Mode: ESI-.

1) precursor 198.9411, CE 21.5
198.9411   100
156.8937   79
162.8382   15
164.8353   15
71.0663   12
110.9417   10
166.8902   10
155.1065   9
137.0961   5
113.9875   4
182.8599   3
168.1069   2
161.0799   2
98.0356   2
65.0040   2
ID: Likely inorganic or metal-containing ion. It comes off at 37.9 min.

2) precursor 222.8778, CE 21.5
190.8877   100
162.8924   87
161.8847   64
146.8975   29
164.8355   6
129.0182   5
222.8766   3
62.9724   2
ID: Likely inorganic or metal-containing ion. It comes off at 37.9 min.

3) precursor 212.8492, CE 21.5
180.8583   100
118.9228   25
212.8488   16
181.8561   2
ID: Likely inorganic or metal-containing ion. It comes off at 37.9 min.

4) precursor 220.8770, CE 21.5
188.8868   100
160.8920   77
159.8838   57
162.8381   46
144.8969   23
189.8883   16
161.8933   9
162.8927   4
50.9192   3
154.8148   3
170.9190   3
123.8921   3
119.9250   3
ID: Likely inorganic or metal-containing ion. It comes off at 37.9 min.

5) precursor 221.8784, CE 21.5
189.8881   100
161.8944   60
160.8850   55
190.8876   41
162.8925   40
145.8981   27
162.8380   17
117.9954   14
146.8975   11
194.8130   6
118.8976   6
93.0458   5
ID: Likely inorganic or metal-containing ion. It comes off at 37.9 min.

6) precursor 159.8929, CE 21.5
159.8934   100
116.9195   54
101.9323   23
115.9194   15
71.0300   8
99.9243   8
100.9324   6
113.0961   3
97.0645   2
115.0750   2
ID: Likely inorganic or metal-containing ion. The spectrum may be mixed. It comes off at 37.9 min.

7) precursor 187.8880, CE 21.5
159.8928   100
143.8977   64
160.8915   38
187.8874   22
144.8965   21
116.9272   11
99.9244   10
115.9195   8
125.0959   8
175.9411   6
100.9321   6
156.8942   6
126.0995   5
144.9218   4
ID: Likely inorganic or metal-containing ion. It comes off at 37.9 min.

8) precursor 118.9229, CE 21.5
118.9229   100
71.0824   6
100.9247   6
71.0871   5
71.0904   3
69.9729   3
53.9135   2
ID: Likely inorganic or metal-containing ion. This scan alone may not settle the call. The spectrum may be mixed. It comes off at 37.9 min.

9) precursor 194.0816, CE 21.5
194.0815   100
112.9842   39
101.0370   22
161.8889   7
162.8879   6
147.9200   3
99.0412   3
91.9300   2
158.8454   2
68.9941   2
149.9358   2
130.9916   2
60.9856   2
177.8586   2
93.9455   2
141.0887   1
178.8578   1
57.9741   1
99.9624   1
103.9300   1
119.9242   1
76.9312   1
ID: Likely inorganic or metal-containing ion. This scan alone may not settle the call. It comes off at 38.0 min.

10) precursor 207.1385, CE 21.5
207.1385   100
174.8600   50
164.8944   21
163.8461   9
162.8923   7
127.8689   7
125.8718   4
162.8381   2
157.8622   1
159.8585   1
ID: Likely inorganic or metal-containing ion. The spectrum may be mixed. It comes off at 38.0 min.

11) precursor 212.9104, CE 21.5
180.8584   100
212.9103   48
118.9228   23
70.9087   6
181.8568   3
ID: Likely inorganic or metal-containing ion. The spectrum may be mixed. It comes off at 38.0 min.

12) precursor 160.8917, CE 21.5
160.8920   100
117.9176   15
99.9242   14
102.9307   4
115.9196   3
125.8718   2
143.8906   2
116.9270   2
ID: Likely inorganic or metal-containing ion. The spectrum may be mixed. It comes off at 38.0 min.

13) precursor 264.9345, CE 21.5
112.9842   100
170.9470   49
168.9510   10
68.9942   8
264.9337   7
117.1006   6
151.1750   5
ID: Likely inorganic or metal-containing ion. It comes off at 38.0 min.

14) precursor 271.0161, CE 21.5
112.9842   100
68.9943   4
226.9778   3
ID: Likely inorganic or metal-containing ion. It comes off at 38.0 min.

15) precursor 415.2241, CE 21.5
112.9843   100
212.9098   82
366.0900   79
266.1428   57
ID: Tentative composition C23H31N2O5-. Much of the strong signal is not assigned to this ion. It comes off at 38.0 min.

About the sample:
Species: Solanum lycopersicum
Mass spectrometer: Thermo Q Exactive Plus Orbitrap
Preparation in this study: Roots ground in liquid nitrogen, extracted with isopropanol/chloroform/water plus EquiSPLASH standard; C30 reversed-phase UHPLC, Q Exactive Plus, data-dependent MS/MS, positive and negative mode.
Strain: Moneymaker
Method: C30 reversed phase, negative mode
Treatment: hypoxia (48 h waterlogging)
Material: roots
Extract: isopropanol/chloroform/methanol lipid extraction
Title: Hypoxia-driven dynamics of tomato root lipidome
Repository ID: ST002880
